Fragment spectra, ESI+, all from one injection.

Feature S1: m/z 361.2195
69.002 (5), 87.011 (2), 105.032 (2), 111.008 (16, C5H3O3+), 129.019 (75, C5H5O4+), 139.004 (14), 157.013 (8, C6H5O5+), 164.079 (7), 185.081 (100, C9H13O4+), 213.078 (4), 240.988 (29), 257.002 (1), 259.154 (51, C13H23O5+), 287.149 (6, C14H23O6+ (loss of C4H10O)), 287.165 (1), 301.043 (11), 319.208 (1), 361.221 (50, C18H33O7+ (precursor))
Call: Likely Tributyl citrate, CCCCOC(=O)CC(O)(CC(=O)OCCCC)C(=O)OCCCC (C18H32O7, [M+H]+). A better scan would help confirm this. Confidence 0.72. Eluted at 1.5 min.
Candidates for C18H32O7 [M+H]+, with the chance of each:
Tributyl citrate, CCCCOC(=O)CC(O)(CC(=O)OCCCC)C(=O)OCCCC (72%)
other (28%)

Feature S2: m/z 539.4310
223.169 (5, C14H23O2+), 361.277 (6), 379.286 (5, C23H39O4+), 391.157 (5), 391.360 (16, C26H47O2+), 405.368 (8), 441.192 (3), 467.391 (12, C32H51O2+ (loss of H8O4)), 479.151 (3), 479.207 (3), 486.410 (6), 503.412 (27, C32H55O4+ (loss of 2 H2O)), 503.432 (6), 504.403 (4), 504.424 (8), 521.423 (100, C32H57O5+ (loss of H2O)), 522.411 (5), 539.432 (39, C32H59O6+ (precursor))
Call: Best ion formula, uncertain: C32H59O6+. A better scan would help confirm this. Confidence 0.75. Eluted at 1.5 min.
Candidates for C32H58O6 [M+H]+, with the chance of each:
13,20-dioxodotriacontanedioic acid, O=C(O)CCCCCCCCCCCC(=O)CCCCCCC(=O)CCCCCCCCCCCC(=O)O (13%)
other (87%)

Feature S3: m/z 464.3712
93.070 (6, C7H9+), 109.104 (6), 121.103 (6), 135.085 (8), 145.100 (5, C11H13+), 153.092 (14, C9H13O2+), 163.148 (21, C12H19+), 167.106 (5, C10H15O2+), 177.163 (6, C13H21+), 187.150 (11), 205.161 (19), 223.169 (79, C14H23O2+), 387.334 (7), 401.340 (19, C27H45O2+ (loss of CH5NO2)), 411.319 (33), 429.332 (26), 447.348 (100, C28H47O4+ (loss of NH3)), 464.372 (80, C28H50NO4+ (precursor))
Call: Likely formula C28H46O4 ([M+NH4]+, ion C28H50NO4+). Confidence 0.77. Eluted at 1.6 min.

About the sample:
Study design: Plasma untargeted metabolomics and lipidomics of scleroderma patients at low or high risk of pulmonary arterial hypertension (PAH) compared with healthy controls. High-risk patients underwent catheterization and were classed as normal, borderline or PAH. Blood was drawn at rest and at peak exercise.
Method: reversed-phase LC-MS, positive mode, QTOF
Run type: pooled QC
Data set: Metabolomics Workbench ST000763 - GNPS - Untargeted metabolomics and lipidomics of scleroderma PAH discovery cohort
Keywords: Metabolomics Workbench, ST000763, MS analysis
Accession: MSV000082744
